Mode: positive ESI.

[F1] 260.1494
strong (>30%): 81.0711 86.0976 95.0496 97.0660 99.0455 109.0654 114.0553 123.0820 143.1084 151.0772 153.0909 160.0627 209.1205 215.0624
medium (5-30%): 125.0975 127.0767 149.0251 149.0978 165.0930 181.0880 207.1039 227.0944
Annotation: Ion formula probably C12H22NO5+. RT 79 s.

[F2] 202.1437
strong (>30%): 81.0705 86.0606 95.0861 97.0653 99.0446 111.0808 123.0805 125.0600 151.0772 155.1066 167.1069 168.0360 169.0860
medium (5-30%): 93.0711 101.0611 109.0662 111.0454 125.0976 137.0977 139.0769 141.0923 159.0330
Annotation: Ion formula probably C10H20NO3+. RT 78 s.

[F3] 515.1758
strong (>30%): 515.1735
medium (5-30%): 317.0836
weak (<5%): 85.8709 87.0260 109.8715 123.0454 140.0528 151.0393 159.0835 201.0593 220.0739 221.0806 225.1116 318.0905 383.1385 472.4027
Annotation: Ion formula probably C21H32NaO13+. RT 86 s.
Annotated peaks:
- 515.1735 C21H32NaO13+ (precursor)
- 317.0836 C11H18NaO9+
- 225.1116 C12H17O4+
- 221.0806 C12H13O4+
- 220.0739 C12H12O4+•
- 151.0393 C8H7O3+

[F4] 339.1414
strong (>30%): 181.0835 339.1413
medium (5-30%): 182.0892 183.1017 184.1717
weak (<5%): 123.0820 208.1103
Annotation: Ion formula probably C15H24NaO7+. This spectrum alone may not be enough to confirm it. RT 73 s.
Annotated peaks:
- 339.1413 C15H24NaO7+ (precursor)
- 183.1017 C10H15O3+
- 181.0835 C8H14NaO3+

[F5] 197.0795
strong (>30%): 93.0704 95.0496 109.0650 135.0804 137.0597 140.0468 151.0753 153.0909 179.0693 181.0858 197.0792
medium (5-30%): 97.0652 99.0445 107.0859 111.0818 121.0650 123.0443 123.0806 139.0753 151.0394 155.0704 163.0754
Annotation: Losses from the precursor: H2O to 179.0693, CH2O2 to 151.0753, C2H4O2 to 137.0597. Low-mass fragments fit 155.0704 C8H11O3+, 123.0443 C7H7O2+, 121.0650 C8H9O+, 109.0650 C7H9O+, 107.0859 C8H11+, 99.0445 C5H7O2+, 97.0652 C6H9O+, 95.0496 C6H7O+, 93.0704 C7H9+. No formula scored well. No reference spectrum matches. RT 77 s.

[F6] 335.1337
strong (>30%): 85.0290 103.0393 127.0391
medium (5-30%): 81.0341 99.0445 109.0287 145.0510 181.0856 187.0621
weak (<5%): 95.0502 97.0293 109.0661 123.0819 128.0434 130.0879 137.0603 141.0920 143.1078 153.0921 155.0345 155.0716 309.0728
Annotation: Likely formula C14H22O9 ([M+H]+, ion C14H23O9+). RT 73 s.
Annotated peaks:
- 181.0856 C10H13O3+
- 141.0920 C8H13O2+
- 127.0391 C6H7O3+
- 109.0287 C6H5O2+
- 103.0393 C4H7O3+
- 99.0445 C5H7O2+
- 95.0502 C6H7O+
- 85.0290 C4H5O2+
- 81.0341 C5H5O+

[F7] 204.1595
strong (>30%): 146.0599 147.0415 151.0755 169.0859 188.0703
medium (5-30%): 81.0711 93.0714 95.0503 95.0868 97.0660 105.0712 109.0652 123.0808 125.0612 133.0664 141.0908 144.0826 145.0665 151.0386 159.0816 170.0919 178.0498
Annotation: Ion formula probably C10H22NO3+. This scan alone may not settle the call. Some main peaks are unassigned, so the spectrum may be mixed. RT 75 s.

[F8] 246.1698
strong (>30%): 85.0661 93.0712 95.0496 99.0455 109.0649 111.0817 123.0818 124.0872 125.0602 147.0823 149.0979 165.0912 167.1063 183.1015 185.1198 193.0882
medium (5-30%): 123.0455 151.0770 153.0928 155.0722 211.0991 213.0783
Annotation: Ion formula probably C12H24NO4+. RT 78 s.

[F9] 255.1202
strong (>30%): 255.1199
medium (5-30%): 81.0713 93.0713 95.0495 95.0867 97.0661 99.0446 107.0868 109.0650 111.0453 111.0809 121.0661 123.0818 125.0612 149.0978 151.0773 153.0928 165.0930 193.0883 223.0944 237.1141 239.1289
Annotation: Ion formula probably C11H20NaO5+. This spectrum alone may not be enough to confirm it. RT 80 s.

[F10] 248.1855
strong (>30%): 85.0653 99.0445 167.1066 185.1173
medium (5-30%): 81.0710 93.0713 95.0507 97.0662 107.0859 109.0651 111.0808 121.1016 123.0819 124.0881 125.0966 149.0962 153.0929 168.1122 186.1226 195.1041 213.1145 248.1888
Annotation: Likely formula C12H22O4 ([M+NH4]+, ion C12H26NO4+). RT 83 s.
Annotated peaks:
- 185.1173 C10H17O3+ (loss of C2H9NO)
- 167.1066 C10H15O2+ (loss of C2H11NO2)
- 111.0808 C7H11O+
- 109.0651 C7H9O+
- 107.0859 C8H11+
- 99.0445 C5H7O2+
- 85.0653 C5H9O+

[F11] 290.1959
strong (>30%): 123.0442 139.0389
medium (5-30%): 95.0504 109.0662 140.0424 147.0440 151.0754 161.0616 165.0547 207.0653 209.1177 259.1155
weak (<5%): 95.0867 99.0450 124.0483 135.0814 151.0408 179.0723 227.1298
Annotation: Ion formula probably C14H28NO5+. This scan alone may not settle the call. RT 78 s.
Annotated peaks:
- 209.1177 C12H17O3+ (loss of C2H11NO2)
- 151.0754 C9H11O2+
- 147.0440 C9H7O2+
- 139.0389 C7H7O3+
- 123.0442 C7H7O2+

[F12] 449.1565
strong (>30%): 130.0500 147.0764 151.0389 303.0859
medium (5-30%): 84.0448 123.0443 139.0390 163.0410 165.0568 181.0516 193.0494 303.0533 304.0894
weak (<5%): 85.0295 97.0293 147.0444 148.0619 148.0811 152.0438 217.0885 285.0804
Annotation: Likely formula C21H24N2O9 ([M+H]+, ion C21H25N2O9+). RT 85 s.
Candidates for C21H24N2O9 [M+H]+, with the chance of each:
- 0.15 NC(=O)CCC(NCc1c(O)cc(O)c2c1OC(c1ccc(O)c(O)c1)C(O)C2)C(=O)O (in silico)
- 0.85 none of these
Annotated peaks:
- 303.0859 C16H15O6+
- 193.0494 C10H9O4+
- 151.0389 C8H7O3+
- 147.0764 C5H11N2O3+
- 139.0390 C7H7O3+
- 130.0500 C5H8NO3+
- 123.0443 C7H7O2+
- 84.0448 C4H6NO+

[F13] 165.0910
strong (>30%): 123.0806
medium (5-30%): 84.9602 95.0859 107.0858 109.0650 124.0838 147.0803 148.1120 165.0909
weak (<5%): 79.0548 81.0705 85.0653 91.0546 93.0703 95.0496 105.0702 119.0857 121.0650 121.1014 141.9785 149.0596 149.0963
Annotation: Likely formula C10H12O2 ([M+H]+, ion C10H13O2+). RT 76 s.
Annotated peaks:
- 165.0909 C10H13O2+ (precursor)
- 147.0803 C10H11O+ (loss of H2O)
- 119.0857 C9H11+ (loss of CH2O2)
- 109.0650 C7H9O+ (loss of C3H4O)
- 107.0858 C8H11+ (loss of C2H2O2)
- 95.0859 C7H11+ (loss of C3H2O2)
- 93.0703 C7H9+ (loss of C3H4O2)

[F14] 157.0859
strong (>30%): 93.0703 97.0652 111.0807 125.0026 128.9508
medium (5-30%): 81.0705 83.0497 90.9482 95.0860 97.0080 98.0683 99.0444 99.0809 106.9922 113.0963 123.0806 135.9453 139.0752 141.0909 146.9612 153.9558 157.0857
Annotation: Likely formula C8H12O3 ([M+H]+, ion C8H13O3+). RT 77 s.
Annotated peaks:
- 157.0857 C8H13O3+ (precursor)
- 139.0752 C8H11O2+ (loss of H2O)
- 113.0963 C7H13O+ (loss of CO2)
- 111.0807 C7H11O+ (loss of CH2O2)
- 99.0809 C6H11O+ (loss of C2H2O2)
- 99.0444 C5H7O2+ (loss of C3H6O)
- 97.0652 C6H9O+ (loss of C2H4O2)
- 95.0860 C7H11+ (loss of CH2O3)
- 93.0703 C7H9+ (loss of CH2O2 + H2O)
- 83.0497 C5H7O+ (loss of C3H6O2)
- 81.0705 C6H9+ (loss of C2H4O3)

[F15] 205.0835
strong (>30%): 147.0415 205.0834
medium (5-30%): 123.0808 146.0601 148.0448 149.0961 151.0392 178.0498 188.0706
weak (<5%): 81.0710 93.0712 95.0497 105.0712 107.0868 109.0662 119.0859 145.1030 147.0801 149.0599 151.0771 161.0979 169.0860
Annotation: Ion formula probably C10H14NaO3+. RT 79 s.
Annotated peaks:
- 205.0834 C10H14NaO3+ (precursor)
- 169.0860 C9H13O3+ (loss of CHNa)
- 149.0599 C9H9O2+ (loss of CH5NaO)
- 147.0801 C10H11O+ (loss of H3NaO2)
- 147.0415 C7H8NaO2+ (loss of C3H6O)
- 119.0859 C9H11+ (loss of CH3NaO3)
- 95.0497 C6H7O+

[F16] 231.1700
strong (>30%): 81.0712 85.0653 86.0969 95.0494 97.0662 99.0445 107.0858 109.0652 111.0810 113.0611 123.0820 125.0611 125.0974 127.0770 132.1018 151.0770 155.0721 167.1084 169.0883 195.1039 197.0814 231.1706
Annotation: Likely formula C11H22N2O3 ([M+H]+, ion C11H23N2O3+). RT 72 s.

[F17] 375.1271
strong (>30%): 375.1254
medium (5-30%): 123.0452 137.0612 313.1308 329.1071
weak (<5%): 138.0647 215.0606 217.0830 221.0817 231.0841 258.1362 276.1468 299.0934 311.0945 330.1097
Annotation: Ion formula probably C14H24NaO10+. This scan alone may not settle the call. RT 71 s.

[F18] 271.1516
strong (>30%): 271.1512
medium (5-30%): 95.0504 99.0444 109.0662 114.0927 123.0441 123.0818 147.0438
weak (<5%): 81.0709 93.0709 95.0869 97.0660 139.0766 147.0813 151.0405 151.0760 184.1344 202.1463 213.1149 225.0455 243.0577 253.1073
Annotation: No formula scored well. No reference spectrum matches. RT 81 s.

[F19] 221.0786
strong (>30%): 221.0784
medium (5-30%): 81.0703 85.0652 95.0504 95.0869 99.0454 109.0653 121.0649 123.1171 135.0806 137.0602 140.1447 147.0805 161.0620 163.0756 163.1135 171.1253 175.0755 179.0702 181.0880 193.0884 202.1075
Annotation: Ion formula probably C10H14NaO4+. This scan alone may not settle the call. RT 82 s.

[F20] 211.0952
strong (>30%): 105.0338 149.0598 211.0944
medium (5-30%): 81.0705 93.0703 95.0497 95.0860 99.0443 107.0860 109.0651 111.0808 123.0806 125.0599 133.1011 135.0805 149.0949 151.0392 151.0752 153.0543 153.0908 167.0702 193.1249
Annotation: Losses from the precursor: C2H4O2 to 151.0752. Low-mass fragments fit 125.0599 C7H9O2+, 111.0808 C7H11O+, 109.0651 C7H9O+, 107.0860 C8H11+, 99.0443 C5H7O2+, 95.0860 C7H11+, 95.0497 C6H7O+, 93.0703 C7H9+, 81.0705 C6H9+. No formula scored well. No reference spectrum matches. RT 71 s.

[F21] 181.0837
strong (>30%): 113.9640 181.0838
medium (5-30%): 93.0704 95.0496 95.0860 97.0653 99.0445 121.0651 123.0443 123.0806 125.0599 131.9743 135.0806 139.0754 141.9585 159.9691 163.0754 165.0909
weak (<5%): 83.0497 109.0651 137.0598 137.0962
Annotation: Ion formula probably C8H14NaO3+. This spectrum alone may not be enough to confirm it. RT 74 s.

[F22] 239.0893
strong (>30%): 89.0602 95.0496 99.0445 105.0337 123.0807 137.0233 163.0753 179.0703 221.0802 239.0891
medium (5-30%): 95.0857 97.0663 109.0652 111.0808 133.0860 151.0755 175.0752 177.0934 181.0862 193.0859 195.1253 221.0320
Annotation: Losses from the precursor: H2O to 221.0802. Low-mass fragments fit 111.0808 C7H11O+, 109.0652 C7H9O+, 99.0445 C5H7O2+, 95.0857 C7H11+, 95.0496 C6H7O+, 89.0602 C4H9O2+. Often a marker: 89.0602 (polyethylene glycol unit); isomers are possible. No formula scored well. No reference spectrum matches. RT 74 s.

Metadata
Listed for the study as a whole: Homo sapiens, environmental samples
Mass spectrometer: Orbitrap (Q-Exactive)
Preparation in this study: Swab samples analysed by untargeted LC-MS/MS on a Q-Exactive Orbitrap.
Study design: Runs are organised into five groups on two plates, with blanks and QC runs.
Material: swab
